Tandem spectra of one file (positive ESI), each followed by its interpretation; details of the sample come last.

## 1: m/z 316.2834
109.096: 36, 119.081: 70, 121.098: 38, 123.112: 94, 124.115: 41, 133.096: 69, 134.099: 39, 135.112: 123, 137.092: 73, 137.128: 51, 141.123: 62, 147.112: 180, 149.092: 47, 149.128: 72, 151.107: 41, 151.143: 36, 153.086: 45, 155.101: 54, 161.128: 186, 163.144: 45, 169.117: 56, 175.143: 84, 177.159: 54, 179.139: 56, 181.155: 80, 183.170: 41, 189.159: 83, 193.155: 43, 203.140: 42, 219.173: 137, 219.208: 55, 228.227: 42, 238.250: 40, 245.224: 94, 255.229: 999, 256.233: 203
Ion formula probably C18H38NO3+. This scan alone may not settle the call. (p = 0.81). RT = 8.0 min.
Peak formulas, by exact mass: 255.229: C16H31O2+ (loss of C2H7NO) | 245.224: C18H29+ (loss of H9NO3)

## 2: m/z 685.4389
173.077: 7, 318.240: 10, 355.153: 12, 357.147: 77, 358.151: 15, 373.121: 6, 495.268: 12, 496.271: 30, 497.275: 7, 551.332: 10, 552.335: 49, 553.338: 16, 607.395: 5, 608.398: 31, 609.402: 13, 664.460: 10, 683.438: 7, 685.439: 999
Ion formula probably C42H63NaO4P+. Another ion of the same compound would help confirm this. (p = 0.73). RT = 11.9 min

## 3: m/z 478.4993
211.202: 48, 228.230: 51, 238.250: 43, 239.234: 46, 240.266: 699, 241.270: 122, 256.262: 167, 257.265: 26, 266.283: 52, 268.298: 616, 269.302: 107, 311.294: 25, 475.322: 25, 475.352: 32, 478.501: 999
Ion formula probably C32H64NO+. (p = 0.53). RT = 12.6 min.
Peak formulas, by exact mass: 478.501: C32H64NO+ precursor | 268.298: C18H38N+ | 266.283: C18H36N+ | 256.262: C16H34NO+ | 240.266: C16H34N+ | 239.234: C16H31O+ | 238.250: C16H32N+ | 228.230: C14H30NO+
Structure candidates for C32H63NO [M+H]+, most likely first: N-[(Z)-octadec-9-enyl]tetradecanamide, CCCCCCCCC=CCCCCCCCCNC(=O)CCCCCCCCCCCCC: 0.17 | N-[(Z)-hexadec-9-enyl]hexadecanamide, CCCCCCC=CCCCCCCCCNC(=O)CCCCCCCCCCCCCCC: 0.06 | not listed: 0.77

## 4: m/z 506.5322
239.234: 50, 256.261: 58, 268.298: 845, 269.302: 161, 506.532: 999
Ion formula probably C34H68NO+. (p = 0.69). RT = 13.0 min.
Peak formulas, by exact mass: 506.532: C34H68NO+ precursor | 268.298: C18H38N+ | 256.261: C16H34NO+ | 239.234: C16H31O+
Structure candidates for C34H67NO [M+H]+, most likely first: N-[(Z)-octadec-9-enyl]hexadecanamide, CCCCCCCCC=CCCCCCCCCNC(=O)CCCCCCCCCCCCCCC: 0.34 | not listed: 0.66

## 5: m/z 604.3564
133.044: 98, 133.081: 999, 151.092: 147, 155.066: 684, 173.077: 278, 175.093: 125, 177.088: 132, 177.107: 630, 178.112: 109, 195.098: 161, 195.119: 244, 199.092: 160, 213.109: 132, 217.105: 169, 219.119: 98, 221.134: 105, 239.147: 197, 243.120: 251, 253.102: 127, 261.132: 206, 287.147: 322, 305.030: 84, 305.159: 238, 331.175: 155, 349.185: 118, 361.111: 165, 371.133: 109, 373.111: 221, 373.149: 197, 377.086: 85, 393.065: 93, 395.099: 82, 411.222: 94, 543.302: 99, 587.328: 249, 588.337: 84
Ion formula probably C26H54NO14+. This scan alone may not settle the call. Some main peaks are unassigned, so the spectrum may be mixed. RT = 4.7 min

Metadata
Species: Aspergillus niger
Mass spectrometer: impact II
Study design: Aspergillus niger ATCC 1015 was grown in three different media (YPD, AF6 and EG:JM) to compare its metabolite profiles.
Medium: AF6
Strain: ATCC 1015
Title: Aspergillus niger ATCC 1015 in different media
